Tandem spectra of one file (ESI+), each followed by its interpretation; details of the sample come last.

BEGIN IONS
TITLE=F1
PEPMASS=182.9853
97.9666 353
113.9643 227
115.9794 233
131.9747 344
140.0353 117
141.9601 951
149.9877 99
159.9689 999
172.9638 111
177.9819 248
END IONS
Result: Likely inorganic or metal-containing ion. Confidence 0.80. RT = 17 s

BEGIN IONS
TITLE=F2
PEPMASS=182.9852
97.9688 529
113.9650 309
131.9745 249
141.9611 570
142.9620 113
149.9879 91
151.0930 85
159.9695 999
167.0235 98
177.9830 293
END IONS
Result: Likely inorganic or metal-containing ion. Confidence 0.80. RT = 18 s

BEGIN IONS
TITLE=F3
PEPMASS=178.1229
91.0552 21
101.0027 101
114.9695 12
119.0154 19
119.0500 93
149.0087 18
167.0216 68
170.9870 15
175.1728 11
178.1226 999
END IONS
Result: Ion formula probably C11H16NO+. RT = 19 s

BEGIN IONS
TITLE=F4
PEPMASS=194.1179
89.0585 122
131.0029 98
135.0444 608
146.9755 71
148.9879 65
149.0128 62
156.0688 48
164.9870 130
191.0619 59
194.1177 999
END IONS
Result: Ion formula probably C11H16NO2+. Confidence 0.81. RT = 20 s.
Peak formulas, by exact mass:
- m/z 135.0444 C8H7O2+ loss of C3H9N
- m/z 194.1177 C11H16NO2+ (precursor)

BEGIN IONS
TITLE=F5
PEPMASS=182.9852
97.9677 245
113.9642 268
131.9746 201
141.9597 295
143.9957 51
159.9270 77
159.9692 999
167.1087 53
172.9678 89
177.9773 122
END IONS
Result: Likely inorganic or metal-containing ion. Confidence 0.80. RT = 21 s

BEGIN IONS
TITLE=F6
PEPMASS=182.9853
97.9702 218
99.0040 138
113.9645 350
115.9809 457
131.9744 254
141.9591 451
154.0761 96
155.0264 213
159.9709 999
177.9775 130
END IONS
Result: Likely inorganic or metal-containing ion. Confidence 0.80. RT = 22 s

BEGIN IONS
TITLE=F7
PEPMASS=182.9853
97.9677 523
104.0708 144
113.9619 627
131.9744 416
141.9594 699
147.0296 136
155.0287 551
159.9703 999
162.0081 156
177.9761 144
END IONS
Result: Likely inorganic or metal-containing ion. Confidence 0.80. RT = 23 s

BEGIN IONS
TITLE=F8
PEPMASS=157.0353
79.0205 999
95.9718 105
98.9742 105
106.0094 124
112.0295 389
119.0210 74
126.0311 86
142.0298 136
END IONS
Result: Composition C4H13O2S2+; not identified further. A better scan would help confirm this. Confidence 0.96. RT = 24 s.
Peak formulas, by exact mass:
- m/z 79.0205 C2H7OS+ loss of C2H6OS

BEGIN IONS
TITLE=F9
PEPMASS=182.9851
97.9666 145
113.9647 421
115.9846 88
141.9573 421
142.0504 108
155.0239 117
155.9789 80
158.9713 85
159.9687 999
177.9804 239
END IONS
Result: Likely inorganic or metal-containing ion. Confidence 0.80. RT = 24 s

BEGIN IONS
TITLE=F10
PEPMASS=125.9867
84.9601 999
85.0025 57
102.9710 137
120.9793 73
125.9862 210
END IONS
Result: Reads as calcium adduct ion (CaC3H4NO2+). Confidence 0.65. RT = 25 s

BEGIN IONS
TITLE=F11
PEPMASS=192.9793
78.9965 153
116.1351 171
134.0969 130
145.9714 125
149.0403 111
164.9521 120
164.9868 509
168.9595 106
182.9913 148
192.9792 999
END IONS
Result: No formula scored well. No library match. RT = 26 s

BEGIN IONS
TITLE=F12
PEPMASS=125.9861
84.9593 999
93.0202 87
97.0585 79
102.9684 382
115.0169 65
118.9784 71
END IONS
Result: Reads as calcium adduct ion (CaC3H4NO2+). Confidence 0.65. RT = 26 s

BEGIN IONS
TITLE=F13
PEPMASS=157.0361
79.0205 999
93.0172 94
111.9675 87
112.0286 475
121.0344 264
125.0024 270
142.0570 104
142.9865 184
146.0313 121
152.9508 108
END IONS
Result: Composition C4H13O2S2+; not identified further. A better scan would help confirm this. RT = 27 s

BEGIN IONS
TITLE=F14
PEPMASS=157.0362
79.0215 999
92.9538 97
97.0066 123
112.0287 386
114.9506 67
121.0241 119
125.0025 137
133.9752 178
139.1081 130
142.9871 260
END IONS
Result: Ion formula probably C4H13O2S2+. This spectrum alone may not be enough to confirm it. Much of the strong signal is not assigned to this ion. RT = 31 s

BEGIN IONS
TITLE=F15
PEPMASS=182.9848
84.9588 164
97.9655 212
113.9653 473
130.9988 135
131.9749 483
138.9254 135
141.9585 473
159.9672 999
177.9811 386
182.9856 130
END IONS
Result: Likely inorganic or metal-containing ion. Confidence 0.80. RT = 31 s

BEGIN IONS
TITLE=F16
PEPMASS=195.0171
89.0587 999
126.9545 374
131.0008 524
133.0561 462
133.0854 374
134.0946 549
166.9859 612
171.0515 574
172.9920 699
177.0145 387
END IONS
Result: Mass differences fit C2H4 to 166.9859, CH2O2 + H2O to 131.0008, C5H8 to 126.9545. No formula scored well. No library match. RT = 37 s

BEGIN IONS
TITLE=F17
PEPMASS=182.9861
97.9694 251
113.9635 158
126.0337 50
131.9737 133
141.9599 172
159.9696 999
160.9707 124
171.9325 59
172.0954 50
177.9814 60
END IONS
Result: Likely inorganic or metal-containing ion. Confidence 0.80. RT = 42 s

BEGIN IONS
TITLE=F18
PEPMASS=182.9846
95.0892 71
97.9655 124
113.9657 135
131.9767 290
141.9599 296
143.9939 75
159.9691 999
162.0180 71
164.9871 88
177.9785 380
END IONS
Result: Likely inorganic or metal-containing ion. Confidence 0.80. RT = 44 s

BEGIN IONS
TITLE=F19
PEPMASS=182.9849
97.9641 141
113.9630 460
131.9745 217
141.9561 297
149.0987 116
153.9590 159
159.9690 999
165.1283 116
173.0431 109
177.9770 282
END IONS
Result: Likely inorganic or metal-containing ion. Confidence 0.80. RT = 47 s

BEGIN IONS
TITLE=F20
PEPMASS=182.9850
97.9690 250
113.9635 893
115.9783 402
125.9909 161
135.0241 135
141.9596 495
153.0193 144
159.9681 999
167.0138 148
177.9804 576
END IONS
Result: Likely inorganic or metal-containing ion. Confidence 0.80. RT = 48 s

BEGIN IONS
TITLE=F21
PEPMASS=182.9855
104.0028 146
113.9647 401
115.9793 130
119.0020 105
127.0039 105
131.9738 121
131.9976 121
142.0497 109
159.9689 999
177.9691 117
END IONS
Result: Likely inorganic or metal-containing ion. Confidence 0.80. RT = 51 s

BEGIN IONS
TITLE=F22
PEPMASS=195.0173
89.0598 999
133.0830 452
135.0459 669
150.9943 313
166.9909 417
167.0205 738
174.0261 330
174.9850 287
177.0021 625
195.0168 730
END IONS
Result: No formula scored well. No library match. RT = 51 s

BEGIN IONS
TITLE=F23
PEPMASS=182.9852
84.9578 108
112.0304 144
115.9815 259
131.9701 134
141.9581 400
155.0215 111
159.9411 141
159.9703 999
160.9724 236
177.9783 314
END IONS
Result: Likely inorganic or metal-containing ion. Confidence 0.80. RT = 53 s

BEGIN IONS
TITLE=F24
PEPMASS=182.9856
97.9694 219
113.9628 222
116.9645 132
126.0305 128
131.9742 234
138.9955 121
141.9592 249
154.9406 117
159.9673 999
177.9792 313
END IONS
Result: Likely inorganic or metal-containing ion. Confidence 0.80. RT = 54 s

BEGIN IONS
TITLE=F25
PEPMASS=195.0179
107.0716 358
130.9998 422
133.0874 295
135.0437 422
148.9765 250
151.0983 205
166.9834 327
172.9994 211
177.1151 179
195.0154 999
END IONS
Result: Mass differences fit C2H6O to 148.9765. No formula scored well. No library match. RT = 55 s

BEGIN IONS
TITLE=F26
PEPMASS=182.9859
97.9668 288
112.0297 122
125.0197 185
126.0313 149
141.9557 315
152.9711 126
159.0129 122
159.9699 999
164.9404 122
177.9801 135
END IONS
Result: Likely inorganic or metal-containing ion. A better scan would help confirm this. Confidence 0.77. RT = 55 s

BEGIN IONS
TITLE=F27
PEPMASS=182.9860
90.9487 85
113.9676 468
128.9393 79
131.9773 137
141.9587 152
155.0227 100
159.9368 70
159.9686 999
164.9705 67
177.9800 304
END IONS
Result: Likely inorganic or metal-containing ion. Confidence 0.80. RT = 57 s

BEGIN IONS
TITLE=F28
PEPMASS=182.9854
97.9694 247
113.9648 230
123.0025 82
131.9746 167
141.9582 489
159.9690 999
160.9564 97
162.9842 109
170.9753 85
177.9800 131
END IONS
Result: Likely inorganic or metal-containing ion. Confidence 0.80. RT = 58 s

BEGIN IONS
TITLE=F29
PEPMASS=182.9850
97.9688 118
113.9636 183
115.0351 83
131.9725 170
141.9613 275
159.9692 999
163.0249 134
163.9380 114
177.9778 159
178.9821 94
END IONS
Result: Likely inorganic or metal-containing ion. Confidence 0.80. RT = 58 s

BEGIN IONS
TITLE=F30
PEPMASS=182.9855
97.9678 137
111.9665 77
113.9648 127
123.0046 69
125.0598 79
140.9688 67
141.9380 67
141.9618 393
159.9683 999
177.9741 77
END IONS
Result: Likely inorganic or metal-containing ion. Confidence 0.80. RT = 60 s

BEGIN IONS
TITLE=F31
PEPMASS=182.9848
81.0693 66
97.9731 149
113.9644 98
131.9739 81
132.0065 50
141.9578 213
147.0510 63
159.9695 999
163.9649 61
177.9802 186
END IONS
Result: Likely inorganic or metal-containing ion. Confidence 0.80. RT = 62 s

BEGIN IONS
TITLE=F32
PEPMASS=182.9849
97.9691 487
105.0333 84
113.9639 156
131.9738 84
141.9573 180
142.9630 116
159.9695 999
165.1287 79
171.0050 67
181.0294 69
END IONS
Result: Likely inorganic or metal-containing ion. Confidence 0.80. RT = 63 s

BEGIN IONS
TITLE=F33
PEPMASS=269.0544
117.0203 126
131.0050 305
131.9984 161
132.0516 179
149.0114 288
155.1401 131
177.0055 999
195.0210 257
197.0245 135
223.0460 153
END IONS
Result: Likely metal adduct ion. Confidence 0.77. RT = 63 s

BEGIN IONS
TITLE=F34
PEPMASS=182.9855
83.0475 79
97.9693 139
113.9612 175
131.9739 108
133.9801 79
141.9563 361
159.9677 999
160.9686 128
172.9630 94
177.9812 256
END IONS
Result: Likely inorganic or metal-containing ion. Confidence 0.80. RT = 64 s

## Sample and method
MS platform: maXis
Sample metadata: run type: blank
Data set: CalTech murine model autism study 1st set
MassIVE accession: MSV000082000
